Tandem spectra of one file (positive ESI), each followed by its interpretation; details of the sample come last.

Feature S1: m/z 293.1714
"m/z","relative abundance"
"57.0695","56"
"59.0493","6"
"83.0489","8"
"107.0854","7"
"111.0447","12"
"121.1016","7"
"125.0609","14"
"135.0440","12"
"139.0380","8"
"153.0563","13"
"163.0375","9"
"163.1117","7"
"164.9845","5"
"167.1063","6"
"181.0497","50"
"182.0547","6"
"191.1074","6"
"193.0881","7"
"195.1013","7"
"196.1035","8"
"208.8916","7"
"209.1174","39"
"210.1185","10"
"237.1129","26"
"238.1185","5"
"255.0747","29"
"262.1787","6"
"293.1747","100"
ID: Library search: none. Tentative formulas, best first: C17H25O4+ (score 0.30, explains 56%). Fragments with one fitting formula: 121.1016 C9H13+, 107.0854 C8H11+, 83.0489 C5H7O+, 59.0493 C3H7O+, 57.0695 C4H9+. Retention 1035 s.

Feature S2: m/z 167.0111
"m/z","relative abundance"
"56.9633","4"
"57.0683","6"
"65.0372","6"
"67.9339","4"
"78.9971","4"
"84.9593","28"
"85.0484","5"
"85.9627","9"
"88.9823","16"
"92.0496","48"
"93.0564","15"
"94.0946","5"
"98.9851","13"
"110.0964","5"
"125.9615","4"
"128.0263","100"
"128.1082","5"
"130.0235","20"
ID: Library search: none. No formula scored well. Retention 1035 s.

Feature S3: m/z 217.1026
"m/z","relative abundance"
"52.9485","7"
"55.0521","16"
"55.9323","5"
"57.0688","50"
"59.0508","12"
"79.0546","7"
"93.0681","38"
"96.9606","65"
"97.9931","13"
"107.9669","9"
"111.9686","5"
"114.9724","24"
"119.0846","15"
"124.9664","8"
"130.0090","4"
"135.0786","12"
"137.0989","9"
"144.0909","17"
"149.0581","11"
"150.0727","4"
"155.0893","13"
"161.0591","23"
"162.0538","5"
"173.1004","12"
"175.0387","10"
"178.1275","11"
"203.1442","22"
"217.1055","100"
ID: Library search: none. No formula scored well. Neutral losses: C6H10O5 to 55.0521. Fragments with one fitting formula: 79.0546 C6H7+. Retention 1048 s.

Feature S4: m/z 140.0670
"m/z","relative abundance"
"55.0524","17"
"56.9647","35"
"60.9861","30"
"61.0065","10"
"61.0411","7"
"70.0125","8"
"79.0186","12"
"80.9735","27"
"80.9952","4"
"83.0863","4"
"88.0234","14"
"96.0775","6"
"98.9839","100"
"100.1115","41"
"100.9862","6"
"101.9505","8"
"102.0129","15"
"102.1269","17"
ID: Best ion formula, uncertain: C5H11NNaO2+. This spectrum alone may not be enough to confirm it. Some main peaks are unassigned, so the spectrum may be mixed. Retention 1051 s.

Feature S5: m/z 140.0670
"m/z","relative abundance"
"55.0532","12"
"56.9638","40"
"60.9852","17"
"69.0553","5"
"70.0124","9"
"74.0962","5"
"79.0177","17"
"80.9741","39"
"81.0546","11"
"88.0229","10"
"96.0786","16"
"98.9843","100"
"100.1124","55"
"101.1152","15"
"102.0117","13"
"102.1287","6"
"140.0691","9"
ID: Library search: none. No formula scored well. Neutral losses: CO2 to 96.0786. Retention 1053 s.

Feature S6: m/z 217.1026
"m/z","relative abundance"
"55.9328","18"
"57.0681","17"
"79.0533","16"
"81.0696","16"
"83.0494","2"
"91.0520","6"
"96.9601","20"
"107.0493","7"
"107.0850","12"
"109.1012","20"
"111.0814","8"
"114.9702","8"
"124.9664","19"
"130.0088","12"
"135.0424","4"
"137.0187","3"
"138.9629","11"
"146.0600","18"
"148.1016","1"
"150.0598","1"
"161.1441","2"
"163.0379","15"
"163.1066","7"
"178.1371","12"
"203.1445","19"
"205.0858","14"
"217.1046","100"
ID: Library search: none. No formula scored well. Fragments with one fitting formula: 107.0850 C8H11+, 83.0494 C5H7O+, 81.0696 C6H9+. Retention 1053 s.

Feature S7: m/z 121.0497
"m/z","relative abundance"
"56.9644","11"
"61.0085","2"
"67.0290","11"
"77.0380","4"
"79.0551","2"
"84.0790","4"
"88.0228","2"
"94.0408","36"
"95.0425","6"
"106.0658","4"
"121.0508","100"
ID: Ion C5H5N4+, likely [M+H]+ of C5H4N4; structure open. This spectrum alone may not be enough to confirm it. Retention 1040 s.
Fragment ions: 121.0508 precursor; 94.0408 C4H4N3+ (HCN lost); 67.0290 C3H3N2+ (C2H2N2 lost)
Chance of each structure for C5H4N4 [M+H]+: 0.51 Purine, c1ncc2nc[nH]c2n1; 0.49 none of these

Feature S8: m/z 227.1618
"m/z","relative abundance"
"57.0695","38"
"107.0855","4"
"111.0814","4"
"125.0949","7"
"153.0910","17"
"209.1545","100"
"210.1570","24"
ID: Ion C13H23O3+, likely [M+H]+ of C13H22O3; structure open. Retention 1048 s.

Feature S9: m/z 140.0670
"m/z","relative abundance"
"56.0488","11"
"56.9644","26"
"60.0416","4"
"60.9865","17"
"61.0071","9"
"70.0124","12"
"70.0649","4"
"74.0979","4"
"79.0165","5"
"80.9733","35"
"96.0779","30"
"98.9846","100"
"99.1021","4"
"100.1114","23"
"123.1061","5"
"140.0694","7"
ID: Best ion formula, uncertain: C5H11NNaO2+. This spectrum alone may not be enough to confirm it. Some main peaks are unassigned, so the spectrum may be mixed. Retention 1048 s.

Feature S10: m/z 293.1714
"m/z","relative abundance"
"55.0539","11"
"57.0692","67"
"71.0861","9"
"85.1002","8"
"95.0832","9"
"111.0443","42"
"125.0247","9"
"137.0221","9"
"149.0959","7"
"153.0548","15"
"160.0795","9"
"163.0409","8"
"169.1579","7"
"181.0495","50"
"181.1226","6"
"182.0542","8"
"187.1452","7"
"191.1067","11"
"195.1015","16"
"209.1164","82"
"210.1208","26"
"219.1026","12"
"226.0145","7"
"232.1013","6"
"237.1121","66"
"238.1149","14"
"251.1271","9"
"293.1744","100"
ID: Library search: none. Tentative formulas, best first: C17H25O4+ (score 0.39, explains 57%). Neutral losses: C3H6 to 251.1271, C4H8 to 237.1121. Fragments with one fitting formula: 111.0443 C6H7O2+, 71.0861 C5H11+, 55.0539 C4H7+. Retention 1056 s.

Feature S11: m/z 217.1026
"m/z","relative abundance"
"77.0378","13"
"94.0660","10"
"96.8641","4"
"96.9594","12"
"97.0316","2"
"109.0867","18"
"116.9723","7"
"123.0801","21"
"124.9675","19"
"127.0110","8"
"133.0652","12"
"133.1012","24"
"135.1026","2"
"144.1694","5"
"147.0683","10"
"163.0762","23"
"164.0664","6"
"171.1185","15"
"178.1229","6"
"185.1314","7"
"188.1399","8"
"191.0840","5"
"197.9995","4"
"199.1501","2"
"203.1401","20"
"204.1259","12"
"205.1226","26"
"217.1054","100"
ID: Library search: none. No formula scored well. Retention 1055 s.

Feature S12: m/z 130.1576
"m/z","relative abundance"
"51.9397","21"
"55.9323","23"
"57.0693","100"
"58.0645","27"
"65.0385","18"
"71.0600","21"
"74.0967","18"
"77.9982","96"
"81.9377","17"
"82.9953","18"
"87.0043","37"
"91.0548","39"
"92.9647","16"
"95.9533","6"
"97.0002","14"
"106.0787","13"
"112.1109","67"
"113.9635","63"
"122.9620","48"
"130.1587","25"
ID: Best ion formula, uncertain: C8H20N+. Some main peaks are unassigned, so the spectrum may be mixed. Retention 1033 s.

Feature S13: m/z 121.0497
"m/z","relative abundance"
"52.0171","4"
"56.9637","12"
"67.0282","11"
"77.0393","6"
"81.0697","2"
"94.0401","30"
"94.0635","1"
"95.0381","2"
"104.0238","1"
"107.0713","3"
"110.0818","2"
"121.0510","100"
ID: Ion C5H5N4+, likely [M+H]+ of C5H4N4; structure open. This spectrum alone may not be enough to confirm it. Retention 1045 s.
Fragment ions: 121.0510 precursor; 94.0401 C4H4N3+ (HCN lost); 67.0282 C3H3N2+ (C2H2N2 lost)
Chance of each structure for C5H4N4 [M+H]+: 0.51 Purine, c1ncc2nc[nH]c2n1; 0.49 none of these

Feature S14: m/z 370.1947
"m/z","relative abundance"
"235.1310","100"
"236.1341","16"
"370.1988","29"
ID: Best ion formula, uncertain: C20H29NNaO4+. Retention 1058 s.
Fragment ions: 370.1988 precursor; 235.1310 C12H20NaO3+

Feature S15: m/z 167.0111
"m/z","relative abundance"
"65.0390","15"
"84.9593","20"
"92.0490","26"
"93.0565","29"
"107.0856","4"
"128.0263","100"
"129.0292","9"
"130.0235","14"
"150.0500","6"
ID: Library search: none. No formula scored well. Fragments with one fitting formula: 92.0490 C6H6N+. Retention 1058 s.

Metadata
Organism: Streptomyces sp.
Preparation in this study: Extracts of broth and mycelium from cultures in medium A and GYM, some with XAD resin; Agilent 6550 Q-TOF LC-MS; data converted to mzXML.
Strain: CBMAI 2043
Medium: GYM
Material: culture broth
Dataset: Endophytic Streptomyces sp. CBMAI 2043
